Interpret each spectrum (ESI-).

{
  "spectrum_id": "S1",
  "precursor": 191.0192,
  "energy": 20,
  "peakList": {"111.007": [100, "C5H3O3-"],"133.647": 17}
}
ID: [M-H]- of C6H8O7; a weak lead is Citric acid, O=C(O)CC(O)(CC(=O)O)C(=O)O or something close to it. This scan alone may not settle the call. Elutes at 0.9 min.
Structure candidates for C6H8O7 [M-H]-, most likely first: Citric acid, O=C(O)CC(O)(CC(=O)O)C(=O)O (12%); other (88%)

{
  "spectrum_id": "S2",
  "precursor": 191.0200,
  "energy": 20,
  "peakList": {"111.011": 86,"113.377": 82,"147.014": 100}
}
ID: Ion formula probably C6H7O7-. This scan alone may not settle the call. Some main peaks are unassigned, so the spectrum may be mixed. Elutes at 0.9 min.

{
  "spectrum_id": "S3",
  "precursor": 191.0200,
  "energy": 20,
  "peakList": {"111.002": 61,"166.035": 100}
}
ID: Ion formula probably C6H7O7-. This scan alone may not settle the call. Some main peaks are unassigned, so the spectrum may be mixed. Elutes at 1.0 min.

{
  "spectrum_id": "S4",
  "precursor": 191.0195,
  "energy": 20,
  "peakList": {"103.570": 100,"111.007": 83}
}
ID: Ion formula probably C6H7O7-. This scan alone may not settle the call. Some main peaks are unassigned, so the spectrum may be mixed. Elutes at 1.0 min.

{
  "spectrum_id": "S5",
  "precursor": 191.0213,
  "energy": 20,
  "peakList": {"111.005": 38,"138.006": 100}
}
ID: Ion formula probably C6H7O7-. This scan alone may not settle the call. Some main peaks are unassigned, so the spectrum may be mixed. Elutes at 1.0 min.

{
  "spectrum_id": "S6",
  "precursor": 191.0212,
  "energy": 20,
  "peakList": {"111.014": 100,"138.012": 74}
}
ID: Ion formula probably C6H7O7-. This scan alone may not settle the call. Some main peaks are unassigned, so the spectrum may be mixed. Elutes at 1.0 min.

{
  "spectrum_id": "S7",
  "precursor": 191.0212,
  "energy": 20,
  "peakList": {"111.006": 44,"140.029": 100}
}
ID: Ion formula probably C6H7O7-. This scan alone may not settle the call. Some main peaks are unassigned, so the spectrum may be mixed. Elutes at 1.0 min.

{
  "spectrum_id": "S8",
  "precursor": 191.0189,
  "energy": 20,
  "peakList": {"111.008": [100, "C5H3O3-"],"132.049": 100}
}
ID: Ion C6H7O7-, likely [M-H]- of C6H8O7; structure open. This scan alone may not settle the call. Elutes at 1.0 min.
Structure candidates for C6H8O7 [M-H]-, most likely first: Citric acid, O=C(O)CC(O)(CC(=O)O)C(=O)O (28%); Glucaro-1,4-lactone, O=C1OC(C(O)C(=O)O)C(O)C1O (6%); 2-[(3R)-3,5,5-trihydroxy-2-oxooxolan-3-yl]acetic acid, O=C(O)CC1(O)CC(O)(O)OC1=O (3%); other (63%)

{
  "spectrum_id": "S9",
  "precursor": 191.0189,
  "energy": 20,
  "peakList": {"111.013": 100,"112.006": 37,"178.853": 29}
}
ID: Ion formula probably C6H7O7-. Some main peaks are unassigned, so the spectrum may be mixed. Elutes at 1.0 min.

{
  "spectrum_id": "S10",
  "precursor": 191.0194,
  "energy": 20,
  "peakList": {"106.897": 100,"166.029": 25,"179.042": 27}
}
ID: Ion formula probably C6H7O7-. Some main peaks are unassigned, so the spectrum may be mixed. Elutes at 1.0 min.

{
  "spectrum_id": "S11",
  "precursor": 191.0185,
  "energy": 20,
  "peakList": {"102.972": 72,"137.010": [100, "C3H5O6-"]}
}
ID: Ion C6H7O7-, likely [M-H]- of C6H8O7; structure open. This scan alone may not settle the call. Elutes at 1.1 min.
Structure candidates for C6H8O7 [M-H]-, most likely first: Citric acid, O=C(O)CC(O)(CC(=O)O)C(=O)O (28%); Glucaro-1,4-lactone, O=C1OC(C(O)C(=O)O)C(O)C1O (6%); 2-[(3R)-3,5,5-trihydroxy-2-oxooxolan-3-yl]acetic acid, O=C(O)CC1(O)CC(O)(O)OC1=O (3%); other (63%)

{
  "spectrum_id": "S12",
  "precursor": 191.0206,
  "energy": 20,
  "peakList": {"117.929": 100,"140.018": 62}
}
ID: Ion formula probably C6H7O7-. This scan alone may not settle the call. Some main peaks are unassigned, so the spectrum may be mixed. Elutes at 1.1 min.

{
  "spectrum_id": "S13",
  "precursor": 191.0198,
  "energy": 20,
  "peakList": {"111.008": [100, "C5H3O3-"],"112.003": 50,"165.025": 45}
}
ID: Ion C6H7O7-, likely [M-H]- of C6H8O7; structure open. Elutes at 1.1 min.
Structure candidates for C6H8O7 [M-H]-, most likely first: Citric acid, O=C(O)CC(O)(CC(=O)O)C(=O)O (39%); Glucaro-1,4-lactone, O=C1OC(C(O)C(=O)O)C(O)C1O (8%); 2-[(3R)-3,5,5-trihydroxy-2-oxooxolan-3-yl]acetic acid, O=C(O)CC1(O)CC(O)(O)OC1=O (4%); other (49%)

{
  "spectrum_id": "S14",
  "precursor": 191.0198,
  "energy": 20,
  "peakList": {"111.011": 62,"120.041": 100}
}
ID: Ion formula probably C6H7O7-. This scan alone may not settle the call. Some main peaks are unassigned, so the spectrum may be mixed. Elutes at 1.1 min.

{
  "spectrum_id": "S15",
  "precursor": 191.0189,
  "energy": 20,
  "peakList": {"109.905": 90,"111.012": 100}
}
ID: Composition C6H7O7-; not identified further. This scan alone may not settle the call. Some main peaks are unassigned, so the spectrum may be mixed. Elutes at 1.2 min.

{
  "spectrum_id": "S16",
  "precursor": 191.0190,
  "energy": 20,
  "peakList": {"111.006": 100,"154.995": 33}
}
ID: Composition C6H7O7-; not identified further. This scan alone may not settle the call. Some main peaks are unassigned, so the spectrum may be mixed. Elutes at 1.2 min.

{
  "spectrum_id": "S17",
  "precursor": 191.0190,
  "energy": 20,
  "peakList": {"111.001": 32,"111.009": [100, "C5H3O3-"]}
}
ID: Ion C6H7O7-, likely [M-H]- of C6H8O7; structure open. This scan alone may not settle the call. Elutes at 1.2 min.
Structure candidates for C6H8O7 [M-H]-, most likely first: Citric acid, O=C(O)CC(O)(CC(=O)O)C(=O)O (28%); Glucaro-1,4-lactone, O=C1OC(C(O)C(=O)O)C(O)C1O (6%); 2-[(3R)-3,5,5-trihydroxy-2-oxooxolan-3-yl]acetic acid, O=C(O)CC1(O)CC(O)(O)OC1=O (3%); other (63%)

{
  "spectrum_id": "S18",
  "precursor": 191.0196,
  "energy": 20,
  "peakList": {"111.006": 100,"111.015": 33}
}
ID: Composition C6H7O7-; not identified further. This scan alone may not settle the call. Some main peaks are unassigned, so the spectrum may be mixed. Elutes at 1.2 min.

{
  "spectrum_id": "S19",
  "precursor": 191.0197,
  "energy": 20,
  "peakList": {"111.010": [100, "C5H3O3-"],"113.009": 32}
}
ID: [M-H]- of C6H8O7; best candidate, uncertain: Citric acid, O=C(O)CC(O)(CC(=O)O)C(=O)O. This scan alone may not settle the call. Elutes at 1.2 min.
Structure candidates for C6H8O7 [M-H]-, most likely first: Citric acid, O=C(O)CC(O)(CC(=O)O)C(=O)O (54%); 2-(dioxiran-3-ylmethyl)-2-hydroxybutanedioic acid, O=C(O)CC(O)(CC1OO1)C(=O)O (6%); 2-[(3R)-3,5,5-trihydroxy-2-oxooxolan-3-yl]acetic acid, O=C(O)CC1(O)CC(O)(O)OC1=O (3%); other (37%)

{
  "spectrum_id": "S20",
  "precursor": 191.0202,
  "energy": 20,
  "peakList": {"110.999": 25,"111.009": [100, "C5H3O3-"]}
}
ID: [M-H]- of C6H8O7; best candidate, uncertain: Citric acid, O=C(O)CC(O)(CC(=O)O)C(=O)O. Elutes at 1.2 min.
Structure candidates for C6H8O7 [M-H]-, most likely first: Citric acid, O=C(O)CC(O)(CC(=O)O)C(=O)O (54%); 2-(dioxiran-3-ylmethyl)-2-hydroxybutanedioic acid, O=C(O)CC(O)(CC1OO1)C(=O)O (6%); 2-[(3R)-3,5,5-trihydroxy-2-oxooxolan-3-yl]acetic acid, O=C(O)CC1(O)CC(O)(O)OC1=O (3%); other (37%)

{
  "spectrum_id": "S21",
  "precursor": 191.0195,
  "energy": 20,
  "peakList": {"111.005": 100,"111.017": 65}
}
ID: Composition C6H7O7-; not identified further. This scan alone may not settle the call. Some main peaks are unassigned, so the spectrum may be mixed. Elutes at 1.3 min.

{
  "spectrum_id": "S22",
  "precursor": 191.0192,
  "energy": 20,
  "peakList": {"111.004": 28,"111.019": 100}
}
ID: Composition C6H7O7-; not identified further. This scan alone may not settle the call. Some main peaks are unassigned, so the spectrum may be mixed. Elutes at 1.3 min.

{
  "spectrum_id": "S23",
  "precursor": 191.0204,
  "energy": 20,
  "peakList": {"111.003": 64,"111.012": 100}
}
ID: Ion formula probably C6H7O7-. This scan alone may not settle the call. Some main peaks are unassigned, so the spectrum may be mixed. Elutes at 1.3 min.

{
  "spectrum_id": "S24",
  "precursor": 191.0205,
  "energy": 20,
  "peakList": {"111.009": [100, "C5H3O3-"],"112.014": 41}
}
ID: [M-H]- of C6H8O7; best candidate, uncertain: Citric acid, O=C(O)CC(O)(CC(=O)O)C(=O)O. This scan alone may not settle the call. Elutes at 1.3 min.
Structure candidates for C6H8O7 [M-H]-, most likely first: Citric acid, O=C(O)CC(O)(CC(=O)O)C(=O)O (54%); 2-(dioxiran-3-ylmethyl)-2-hydroxybutanedioic acid, O=C(O)CC(O)(CC1OO1)C(=O)O (6%); 2-[(3R)-3,5,5-trihydroxy-2-oxooxolan-3-yl]acetic acid, O=C(O)CC1(O)CC(O)(O)OC1=O (3%); other (37%)

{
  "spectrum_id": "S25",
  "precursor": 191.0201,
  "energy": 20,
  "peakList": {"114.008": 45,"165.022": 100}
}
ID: Composition C6H7O7-; not identified further. This scan alone may not settle the call. Some main peaks are unassigned, so the spectrum may be mixed. Elutes at 1.3 min.

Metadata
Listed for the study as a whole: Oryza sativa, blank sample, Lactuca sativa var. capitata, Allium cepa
Mass spectrometer: Waters Xevo G2 Q-Tof
Sample metadata: tissue: fruit storage parenchyma(fruit flesh); organism: Actinidia deliciosa
Title: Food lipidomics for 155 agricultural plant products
